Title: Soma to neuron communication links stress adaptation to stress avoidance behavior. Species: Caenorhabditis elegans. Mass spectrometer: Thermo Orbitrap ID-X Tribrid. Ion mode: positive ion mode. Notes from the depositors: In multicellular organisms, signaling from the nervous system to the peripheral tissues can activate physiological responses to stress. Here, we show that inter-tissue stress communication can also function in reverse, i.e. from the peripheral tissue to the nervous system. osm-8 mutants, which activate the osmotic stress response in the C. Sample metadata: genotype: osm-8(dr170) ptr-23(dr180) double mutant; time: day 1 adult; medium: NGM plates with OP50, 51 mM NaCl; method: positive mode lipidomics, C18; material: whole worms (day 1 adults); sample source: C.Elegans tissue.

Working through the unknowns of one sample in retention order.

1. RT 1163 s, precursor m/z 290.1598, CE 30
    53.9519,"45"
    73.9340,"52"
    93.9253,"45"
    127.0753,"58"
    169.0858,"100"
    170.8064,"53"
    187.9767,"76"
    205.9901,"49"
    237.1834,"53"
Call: Best ion formula, uncertain: C13H24NO6+. This scan alone may not settle the call. Some main peaks are unassigned, so the spectrum may be mixed. The spectrum may be mixed.

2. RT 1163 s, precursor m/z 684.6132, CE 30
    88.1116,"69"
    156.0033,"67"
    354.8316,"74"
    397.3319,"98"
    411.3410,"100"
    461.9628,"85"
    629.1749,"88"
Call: Best ion formula, uncertain: C41H82NO6+. Some main peaks are unassigned, so the spectrum may be mixed.

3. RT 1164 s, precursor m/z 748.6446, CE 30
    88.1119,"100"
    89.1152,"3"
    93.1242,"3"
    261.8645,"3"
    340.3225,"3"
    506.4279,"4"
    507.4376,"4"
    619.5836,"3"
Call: Ion formula C46H86NO6+; adduct and structure open. This scan alone may not settle the call. Confidence 0.98.

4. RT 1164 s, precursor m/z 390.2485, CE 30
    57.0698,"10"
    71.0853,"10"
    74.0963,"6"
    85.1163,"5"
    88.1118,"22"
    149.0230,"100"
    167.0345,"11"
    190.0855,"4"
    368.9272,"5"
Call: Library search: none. No confident formula. By mass alone: 88.1118 C5H14N+, 74.0963 C4H12N+, 71.0853 C5H11+, 57.0698 C4H9+.

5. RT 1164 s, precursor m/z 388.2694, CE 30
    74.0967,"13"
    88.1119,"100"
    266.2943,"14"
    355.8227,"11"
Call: Best ion formula, uncertain: C20H38NO6+. This scan alone may not settle the call. Confidence 0.82.
Ranked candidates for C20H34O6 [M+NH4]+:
- 10% TXB2, CCCCCC(O)C=CC1OC(O)CC(O)C1CC=CCCCC(=O)O
- 90% not listed

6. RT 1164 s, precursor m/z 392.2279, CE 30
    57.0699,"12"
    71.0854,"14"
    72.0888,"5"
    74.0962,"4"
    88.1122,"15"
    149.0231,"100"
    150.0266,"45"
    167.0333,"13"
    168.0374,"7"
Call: Best ion formula, uncertain: C18H34NO8+. This ion alone may not settle the call. Confidence 0.63. The spectrum may be mixed.

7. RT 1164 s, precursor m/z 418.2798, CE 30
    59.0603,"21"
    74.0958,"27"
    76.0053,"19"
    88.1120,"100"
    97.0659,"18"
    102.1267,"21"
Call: Best ion formula, uncertain: C21H40NO7+. This scan alone may not settle the call. Confidence 0.83. The spectrum may be mixed.

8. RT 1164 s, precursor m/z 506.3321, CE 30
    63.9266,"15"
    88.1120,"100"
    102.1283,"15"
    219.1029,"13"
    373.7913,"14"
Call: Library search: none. Candidate ion formulas, none certain: C25H48NO9+ (40% of fragment height). By mass alone: 88.1120 C5H14N+.

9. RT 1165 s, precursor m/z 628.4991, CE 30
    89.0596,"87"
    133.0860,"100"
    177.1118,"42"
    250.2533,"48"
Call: Best ion formula, uncertain: C32H70NO10+. Confidence 0.72.

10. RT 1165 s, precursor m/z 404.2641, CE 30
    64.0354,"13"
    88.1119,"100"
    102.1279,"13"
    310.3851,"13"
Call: Best ion formula, uncertain: C20H38NO7+. This scan alone may not settle the call. Confidence 0.84.

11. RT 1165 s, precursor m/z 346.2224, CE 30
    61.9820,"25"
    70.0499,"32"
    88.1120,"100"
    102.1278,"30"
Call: Best ion formula, uncertain: C17H32NO6+. This scan alone may not settle the call. Confidence 0.88.
Ranked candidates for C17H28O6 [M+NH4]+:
- 21% CCCCCCCCCCC(C(=O)O)C1(C(=O)O)CCC(=O)O1
- 79% not listed

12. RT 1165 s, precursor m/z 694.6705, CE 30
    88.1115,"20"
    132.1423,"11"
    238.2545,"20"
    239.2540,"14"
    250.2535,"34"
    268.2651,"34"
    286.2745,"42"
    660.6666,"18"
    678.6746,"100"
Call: Assigned ions: 286.2745 C17H36NO2+, 250.2535 C17H32N+. Ion formula C44H88NO4+; adduct and structure open.

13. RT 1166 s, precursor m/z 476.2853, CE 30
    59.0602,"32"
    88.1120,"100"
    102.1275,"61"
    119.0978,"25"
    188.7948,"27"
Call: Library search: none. No confident formula. By mass alone: 102.1275 C6H16N+, 88.1120 C5H14N+, 59.0602 C2H7N2+.

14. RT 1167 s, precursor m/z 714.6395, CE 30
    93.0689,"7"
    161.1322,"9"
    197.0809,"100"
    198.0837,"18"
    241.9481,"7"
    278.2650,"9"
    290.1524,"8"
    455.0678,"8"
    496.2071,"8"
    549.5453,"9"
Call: Best ion formula, uncertain: C46H84NO4+. This scan alone may not settle the call. Confidence 0.74.

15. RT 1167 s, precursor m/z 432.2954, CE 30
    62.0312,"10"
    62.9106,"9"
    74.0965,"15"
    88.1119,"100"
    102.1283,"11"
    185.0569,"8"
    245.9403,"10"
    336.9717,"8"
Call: Best ion formula, uncertain: C22H42NO7+. Confidence 0.72.
Ranked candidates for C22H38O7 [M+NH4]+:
- 14% Ascorbyl palmitate, CCCCCCCCCCCCCCCC(=O)OCC(O)C1OC(=O)C(O)=C1O
- 86% not listed
